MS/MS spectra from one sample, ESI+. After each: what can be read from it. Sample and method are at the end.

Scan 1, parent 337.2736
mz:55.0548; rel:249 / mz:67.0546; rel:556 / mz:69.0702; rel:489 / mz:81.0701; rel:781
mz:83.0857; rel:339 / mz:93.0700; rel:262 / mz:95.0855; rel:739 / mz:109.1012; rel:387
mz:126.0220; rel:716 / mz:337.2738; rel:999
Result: Tentatively the lipid MG 18:2 (C21H38O4, [M+H-H2O]+). It comes off at 5.0 min.

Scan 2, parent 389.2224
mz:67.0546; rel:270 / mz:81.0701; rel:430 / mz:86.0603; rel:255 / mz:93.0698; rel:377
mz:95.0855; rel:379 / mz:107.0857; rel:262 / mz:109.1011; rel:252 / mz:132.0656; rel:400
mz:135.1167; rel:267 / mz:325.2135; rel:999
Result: Fragments with one fitting formula: 132.0656 C5H10NO3+, 95.0855 C7H11+, 93.0698 C7H9+, 81.0701 C6H9+, 67.0546 C5H7+. Formula: undetermined. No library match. It comes off at 5.0 min.

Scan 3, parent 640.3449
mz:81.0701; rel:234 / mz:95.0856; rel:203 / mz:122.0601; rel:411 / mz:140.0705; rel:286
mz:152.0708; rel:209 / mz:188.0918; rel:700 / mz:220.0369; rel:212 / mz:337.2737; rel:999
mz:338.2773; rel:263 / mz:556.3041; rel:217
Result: Ion C29H55NO12P+, likely [M+H]+ of C29H54NO12P; structure open. It comes off at 5.0 min.
Ranked candidates for C29H54NO12P [M+H]+: CCCCCC=CCC=CCCCCCCCC(=O)OCC(O)COP(=O)(O)OCCNCC1(O)OCC(O)C(O)C1O 0.39; CCCCCC=CCC=CCCCCCCCC(=O)OC(CO)COP(=O)(O)OCCNCC1(O)OCC(O)C(O)C1O 0.27; Hexosyl LPE 18:2, CCCCCC=CCC=CCCCCCCCC(=O)OC(CO)COP(=O)(O)OCCNC1OC(CO)C(O)C(O)C1O 0.06; none of these 0.28

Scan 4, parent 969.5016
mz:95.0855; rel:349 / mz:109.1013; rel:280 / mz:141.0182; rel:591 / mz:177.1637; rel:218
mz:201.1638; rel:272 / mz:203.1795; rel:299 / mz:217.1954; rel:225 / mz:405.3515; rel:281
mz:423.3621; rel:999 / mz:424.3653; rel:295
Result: Ion formula probably C49H77O19+. It comes off at 4.9 min.

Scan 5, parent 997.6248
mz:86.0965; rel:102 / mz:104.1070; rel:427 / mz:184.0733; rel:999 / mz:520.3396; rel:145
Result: Fragments with one fitting formula: 104.1070 C5H14NO+, 86.0965 C5H12N+. Commonly read as 104.1070 (choline), though other structures fit. Formula: undetermined. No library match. It comes off at 5.0 min.

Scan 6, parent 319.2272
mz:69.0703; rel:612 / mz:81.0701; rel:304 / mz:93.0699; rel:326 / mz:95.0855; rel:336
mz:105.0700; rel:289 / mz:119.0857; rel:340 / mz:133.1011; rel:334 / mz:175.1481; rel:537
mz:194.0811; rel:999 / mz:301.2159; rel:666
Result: Neutral losses: H2O to 301.2159. Ion formula C20H31O3+; adduct and structure open. It comes off at 4.9 min.

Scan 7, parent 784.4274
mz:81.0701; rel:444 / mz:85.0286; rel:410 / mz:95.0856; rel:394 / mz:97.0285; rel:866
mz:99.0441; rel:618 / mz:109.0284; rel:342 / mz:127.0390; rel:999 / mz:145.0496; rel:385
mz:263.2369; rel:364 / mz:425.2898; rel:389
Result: Fragments with one fitting formula: 95.0856 C7H11+, 85.0286 C4H5O2+, 81.0701 C6H9+. Formula: undetermined. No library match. It comes off at 5.0 min.

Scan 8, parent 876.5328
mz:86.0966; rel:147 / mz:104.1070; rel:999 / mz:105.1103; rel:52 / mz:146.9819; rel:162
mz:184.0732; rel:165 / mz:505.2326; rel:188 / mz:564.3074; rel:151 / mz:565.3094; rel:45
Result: Fragments with one fitting formula: 104.1070 C5H14NO+, 86.0966 C5H12N+. Commonly read as 104.1070 (choline), though other structures fit. Formula: undetermined. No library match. It comes off at 4.9 min.

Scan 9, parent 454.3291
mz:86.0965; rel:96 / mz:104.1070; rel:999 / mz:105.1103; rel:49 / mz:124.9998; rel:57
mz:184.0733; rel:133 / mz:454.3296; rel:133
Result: Probably LPC O-14:0, C22H48NO6P, as [M+H]+. It comes off at 5.0 min.

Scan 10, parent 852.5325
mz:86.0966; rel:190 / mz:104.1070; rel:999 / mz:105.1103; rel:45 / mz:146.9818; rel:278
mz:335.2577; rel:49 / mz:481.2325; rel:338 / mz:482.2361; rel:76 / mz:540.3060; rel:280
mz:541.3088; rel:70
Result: Ion formula probably C44H80NNaO11P+. It comes off at 4.9 min.

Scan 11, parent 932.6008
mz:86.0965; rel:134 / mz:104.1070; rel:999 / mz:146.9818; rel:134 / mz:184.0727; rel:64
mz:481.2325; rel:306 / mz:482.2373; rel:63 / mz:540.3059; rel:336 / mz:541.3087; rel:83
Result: Fragments with one fitting formula: 104.1070 C5H14NO+, 86.0965 C5H12N+. Commonly read as 104.1070 (choline), though other structures fit. Formula: undetermined. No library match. It comes off at 4.9 min.

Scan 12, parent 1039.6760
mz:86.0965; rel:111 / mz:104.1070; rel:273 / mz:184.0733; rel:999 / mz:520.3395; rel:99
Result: Ion formula probably C52H101N2O14P2+. It comes off at 5.0 min.

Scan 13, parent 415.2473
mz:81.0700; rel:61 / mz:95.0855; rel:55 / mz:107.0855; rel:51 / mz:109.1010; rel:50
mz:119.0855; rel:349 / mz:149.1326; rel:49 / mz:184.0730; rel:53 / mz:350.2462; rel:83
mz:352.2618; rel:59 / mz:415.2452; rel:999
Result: Ion formula probably C25H35O5+. It comes off at 4.9 min.

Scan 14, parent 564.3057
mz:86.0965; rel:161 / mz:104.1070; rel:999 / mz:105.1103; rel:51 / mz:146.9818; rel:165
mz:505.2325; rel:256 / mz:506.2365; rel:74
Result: Neutral losses: C3H9N to 505.2325. Tentatively the lipid LPC 20:5 (C28H48NO7P, [M+Na]+). It comes off at 4.9 min.

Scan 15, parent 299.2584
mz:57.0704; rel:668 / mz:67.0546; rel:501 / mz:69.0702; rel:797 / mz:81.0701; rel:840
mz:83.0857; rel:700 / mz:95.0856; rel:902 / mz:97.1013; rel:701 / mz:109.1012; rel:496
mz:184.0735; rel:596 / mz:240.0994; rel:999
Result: Fragments with one fitting formula: 97.1013 C7H13+, 95.0856 C7H11+, 83.0857 C6H11+, 81.0701 C6H9+, 69.0702 C5H9+. Formula: undetermined. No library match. It comes off at 5.0 min.

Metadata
Sample origin: Mus musculus
MS platform: Q Exactive
Preparation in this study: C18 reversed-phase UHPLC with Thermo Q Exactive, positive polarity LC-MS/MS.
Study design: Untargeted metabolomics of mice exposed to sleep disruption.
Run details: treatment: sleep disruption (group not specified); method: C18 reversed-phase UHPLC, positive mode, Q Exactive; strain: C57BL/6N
Study: ONR MouseStudy
MassIVE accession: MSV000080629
